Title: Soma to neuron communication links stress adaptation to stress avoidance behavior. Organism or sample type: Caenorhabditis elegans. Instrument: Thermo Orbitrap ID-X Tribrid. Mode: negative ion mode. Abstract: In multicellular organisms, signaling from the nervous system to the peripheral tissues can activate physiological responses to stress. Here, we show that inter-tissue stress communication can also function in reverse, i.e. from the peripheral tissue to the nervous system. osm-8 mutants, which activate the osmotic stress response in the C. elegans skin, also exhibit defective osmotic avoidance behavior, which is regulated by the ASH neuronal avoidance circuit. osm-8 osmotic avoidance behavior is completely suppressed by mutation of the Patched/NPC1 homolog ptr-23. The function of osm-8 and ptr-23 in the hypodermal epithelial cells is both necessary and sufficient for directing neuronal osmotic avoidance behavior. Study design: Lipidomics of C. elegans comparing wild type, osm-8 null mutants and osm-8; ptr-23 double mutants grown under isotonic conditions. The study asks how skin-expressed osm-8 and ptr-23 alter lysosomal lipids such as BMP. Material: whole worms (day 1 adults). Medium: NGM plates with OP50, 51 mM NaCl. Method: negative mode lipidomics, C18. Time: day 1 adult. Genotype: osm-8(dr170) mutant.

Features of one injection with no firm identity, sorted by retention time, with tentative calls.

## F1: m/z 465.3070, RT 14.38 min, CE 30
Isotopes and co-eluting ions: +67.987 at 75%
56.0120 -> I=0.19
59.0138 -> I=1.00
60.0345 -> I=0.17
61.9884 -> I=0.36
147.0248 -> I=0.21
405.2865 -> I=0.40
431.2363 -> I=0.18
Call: Mass differences fit C2H4O2 to 405.2865.

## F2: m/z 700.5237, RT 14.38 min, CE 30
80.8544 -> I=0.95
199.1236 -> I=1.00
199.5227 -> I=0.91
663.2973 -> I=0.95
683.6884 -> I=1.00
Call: Best ion formula, uncertain: C43H71O7-. The selected precursor is its M+1 isotope peak. The spectrum may be mixed.

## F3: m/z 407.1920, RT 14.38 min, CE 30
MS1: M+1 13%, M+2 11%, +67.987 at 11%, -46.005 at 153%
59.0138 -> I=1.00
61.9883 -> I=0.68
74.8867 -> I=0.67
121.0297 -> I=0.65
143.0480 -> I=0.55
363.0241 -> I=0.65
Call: Best ion formula, uncertain: C18H31O10-. This scan alone may not settle the call. Much of the strong signal is not assigned to this ion.

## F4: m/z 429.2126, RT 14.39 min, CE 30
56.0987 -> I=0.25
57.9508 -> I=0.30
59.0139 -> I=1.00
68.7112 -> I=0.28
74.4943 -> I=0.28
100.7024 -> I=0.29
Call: Best ion formula, uncertain: C21H33O9-. This scan alone may not settle the call. Much of the strong signal is not assigned to this ion. The spectrum may be mixed.

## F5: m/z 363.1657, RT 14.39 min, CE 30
57.0346 -> I=0.45 [C3H5O-]
59.0138 -> I=1.00 [C2H3O2-]
123.9180 -> I=0.27
162.0536 -> I=0.23
284.8895 -> I=0.22
Call: Best ion formula, uncertain: C16H27O9-. The spectrum may be mixed.

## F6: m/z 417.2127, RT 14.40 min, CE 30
59.0138 -> I=1.00 [C2H3O2-]
60.0686 -> I=0.09
63.3687 -> I=0.08
91.8033 -> I=0.10
99.0453 -> I=0.10 [C5H7O2-]
122.4261 -> I=0.09
194.3938 -> I=0.09
268.4787 -> I=0.09
Call: Best ion formula, uncertain: C20H33O9-. The spectrum may be mixed.

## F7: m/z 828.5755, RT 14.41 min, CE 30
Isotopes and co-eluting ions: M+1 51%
267.2329 -> I=0.09 [C17H31O2-]
281.2492 -> I=0.10 [C18H33O2-]
295.2643 -> I=1.00 [C19H35O2-]
296.2653 -> I=0.07
318.3848 -> I=0.07
439.9873 -> I=0.07
471.9982 -> I=0.07
580.8788 -> I=0.07
828.5835 -> I=0.19 [precursor]
Call: Best ion formula, uncertain: C45H83NO10P-.

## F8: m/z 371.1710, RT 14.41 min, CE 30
59.0140 -> I=1.00 [C2H3O2-]
78.6561 -> I=0.28
290.6855 -> I=0.29
Call: Ion formula C18H27O8-; adduct and structure open. This scan alone may not settle the call. The spectrum may be mixed.
